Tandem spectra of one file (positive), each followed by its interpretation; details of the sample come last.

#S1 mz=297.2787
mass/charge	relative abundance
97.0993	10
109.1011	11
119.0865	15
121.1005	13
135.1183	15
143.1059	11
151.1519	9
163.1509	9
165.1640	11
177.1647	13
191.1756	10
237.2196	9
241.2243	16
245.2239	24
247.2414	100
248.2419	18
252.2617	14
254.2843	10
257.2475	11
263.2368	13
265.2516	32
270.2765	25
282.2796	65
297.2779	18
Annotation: C19H37O2+; most likely C19H36O2 as [M+H]+. No structure assigned. RT 402 s.

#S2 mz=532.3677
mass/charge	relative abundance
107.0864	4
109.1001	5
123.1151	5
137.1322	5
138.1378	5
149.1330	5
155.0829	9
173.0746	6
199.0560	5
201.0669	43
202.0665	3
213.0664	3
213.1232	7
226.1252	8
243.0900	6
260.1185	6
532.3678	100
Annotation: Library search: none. No confident formula. Fragments with one fitting formula: 149.1330 C11H17+, 137.1322 C10H17+, 109.1001 C8H13+. RT 409 s.

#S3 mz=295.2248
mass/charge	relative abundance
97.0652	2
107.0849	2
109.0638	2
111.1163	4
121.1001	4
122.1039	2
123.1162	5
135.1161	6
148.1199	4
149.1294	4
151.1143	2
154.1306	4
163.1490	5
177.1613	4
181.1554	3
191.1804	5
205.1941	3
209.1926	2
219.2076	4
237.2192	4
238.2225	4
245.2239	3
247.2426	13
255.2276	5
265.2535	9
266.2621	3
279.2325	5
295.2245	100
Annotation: Best ion formula, uncertain: C18H31O3+. Possibly formed in the source. RT 413 s.

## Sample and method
Species: Homo sapiens
Mass spectrometer: maXis
Study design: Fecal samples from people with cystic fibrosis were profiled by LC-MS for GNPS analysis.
Material: feces
Clinical group: cystic fibrosis
Study: CF Fecal study
